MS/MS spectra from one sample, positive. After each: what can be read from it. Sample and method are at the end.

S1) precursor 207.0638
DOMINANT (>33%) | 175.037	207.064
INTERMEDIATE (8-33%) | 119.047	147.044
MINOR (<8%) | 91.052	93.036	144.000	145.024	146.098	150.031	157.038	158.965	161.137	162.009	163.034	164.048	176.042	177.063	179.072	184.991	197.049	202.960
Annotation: Tentatively Sinapic acid, COc1cc(C=CC(=O)O)cc(OC)c1O (C11H12O5, [M+H-H2O]+). This scan alone may not settle the call. Observed at 2.7 min.
Peak assignments: 91.052 C7H7+ | 119.047 C8H7O+ (C3H4O3 lost) | 147.044 C9H7O2+ (C2H4O2 lost) | 175.037 C10H7O3+ (CH4O lost) | 207.064 C11H11O4+ precursor
Possible structures for C11H12O5 [M+H-H2O]+ (probability): Sinapic acid, COc1cc(C=CC(=O)O)cc(OC)c1O: 59% | none of these: 41%

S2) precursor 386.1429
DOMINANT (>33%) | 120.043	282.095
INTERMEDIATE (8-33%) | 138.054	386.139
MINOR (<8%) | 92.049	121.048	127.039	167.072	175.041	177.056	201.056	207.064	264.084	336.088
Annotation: C17H24NO9+; most likely C17H23NO9 as [M+H]+. No structure assigned. Observed at 2.8 min.
Peak assignments: 92.049 C6H6N+ | 120.043 C7H6NO+ | 127.039 C6H7O3+ | 138.054 C7H8NO2+ | 207.064 C11H11O4+ | 264.084 C13H14NO5+ | 282.095 C13H16NO6+ | 386.139 C17H24NO9+ precursor

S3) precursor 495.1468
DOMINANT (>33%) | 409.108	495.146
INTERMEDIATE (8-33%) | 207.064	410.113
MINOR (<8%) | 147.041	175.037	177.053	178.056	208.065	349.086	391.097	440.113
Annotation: Likely COc1cc(C=CC(=O)OCC2OC(OC(C)(C)C(=O)O)C(O)C(O)C2O)cc(OC)c1O or a close isomer (C21H28O12, [M+Na]+). Observed at 2.8 min.
Peak assignments: 147.041 C7H8NaO2+ | 175.037 C10H7O3+ | 177.053 C10H9O3+ | 207.064 C11H11O4+ | 349.086 C15H18NaO8+ | 495.146 C21H28NaO12+ precursor
Possible structures for C21H28O12 [M+Na]+ (probability): COc1cc(C=CC(=O)OCC2OC(OC(C)(C)C(=O)O)C(O)C(O)C2O)cc(OC)c1O: 72% | none of these: 28%

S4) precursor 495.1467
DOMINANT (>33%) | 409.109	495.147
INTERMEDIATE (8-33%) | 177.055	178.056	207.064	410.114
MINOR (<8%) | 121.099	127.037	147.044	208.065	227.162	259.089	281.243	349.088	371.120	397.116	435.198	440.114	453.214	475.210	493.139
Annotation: [M+Na]+ of C21H28O12; a weak lead is COc1cc(C=CC(=O)OCC2OC(OC(C)(C)C(=O)O)C(O)C(O)C2O)cc(OC)c1O or something close to it. Likely class: Cinnamic acids and derivatives. Observed at 2.8 min.
Peak assignments: 121.099 C9H13+ | 127.037 C6H7O3+ | 147.044 C9H7O2+ | 207.064 C11H11O4+ | 227.162 C13H23O3+ | 495.147 C21H28NaO12+ precursor
Possible structures for C21H28O12 [M+Na]+ (probability): COc1cc(C=CC(=O)OCC2OC(OC(C)(C)C(=O)O)C(O)C(O)C2O)cc(OC)c1O: 59% | none of these: 41%

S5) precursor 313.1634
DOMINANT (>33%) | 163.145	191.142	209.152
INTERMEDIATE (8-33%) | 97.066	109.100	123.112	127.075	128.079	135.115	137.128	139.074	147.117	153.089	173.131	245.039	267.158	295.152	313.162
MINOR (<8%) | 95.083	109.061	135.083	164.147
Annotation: Best ion formula, uncertain: C14H26NaO6+. This spectrum alone may not be enough to confirm it. Observed at 2.8 min.
Peak assignments: 109.061 C5H10NaO+ | 109.100 C8H13+ | 127.075 C7H11O2+ | 139.074 C8H11O2+ | 147.117 C11H15+ | 153.089 C9H13O2+ | 173.131 C13H17+ | 191.142 C13H19O+ | 209.152 C13H21O2+ | 313.162 C14H26NaO6+ precursor

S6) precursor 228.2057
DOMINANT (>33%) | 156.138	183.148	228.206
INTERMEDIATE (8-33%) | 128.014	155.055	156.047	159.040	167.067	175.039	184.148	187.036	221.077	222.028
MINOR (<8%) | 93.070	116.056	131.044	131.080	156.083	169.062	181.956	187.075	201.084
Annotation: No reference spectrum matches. No formula scored well. Neutral losses: C2H7N to 183.148. Low-mass fragments fit 156.138 C9H18NO+. Observed at 2.9 min.

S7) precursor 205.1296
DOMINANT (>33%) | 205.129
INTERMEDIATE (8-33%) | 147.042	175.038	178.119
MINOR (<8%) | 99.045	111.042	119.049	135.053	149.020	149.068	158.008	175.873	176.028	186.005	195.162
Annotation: Best ion formula, uncertain: C10H18N2NaO+. This scan alone may not settle the call. Observed at 2.9 min.

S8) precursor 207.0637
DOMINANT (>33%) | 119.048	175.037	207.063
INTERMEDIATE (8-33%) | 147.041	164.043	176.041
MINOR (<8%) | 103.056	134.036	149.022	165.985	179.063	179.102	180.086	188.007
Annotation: Tentatively Sinapic acid, COc1cc(C=CC(=O)O)cc(OC)c1O (C11H12O5, [M+H-H2O]+). This scan alone may not settle the call. Observed at 2.9 min.
Peak assignments: 119.048 C8H7O+ (C3H4O3 lost) | 147.041 C9H7O2+ (C2H4O2 lost) | 149.022 C8H5O3+ (C3H6O lost) | 175.037 C10H7O3+ (CH4O lost) | 207.063 C11H11O4+ precursor
Possible structures for C11H12O5 [M+H-H2O]+ (probability): Sinapic acid, COc1cc(C=CC(=O)O)cc(OC)c1O: 59% | none of these: 41%

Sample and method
Organism: Citrus sinensis
MS platform: maXis 4G
Preparation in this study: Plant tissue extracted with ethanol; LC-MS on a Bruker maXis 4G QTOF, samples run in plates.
This injection: material: Roots; genotype: rootstock: Sour Orange; hlb disease rating: 2; health: Unclassified; strain: Parson Brown
Project: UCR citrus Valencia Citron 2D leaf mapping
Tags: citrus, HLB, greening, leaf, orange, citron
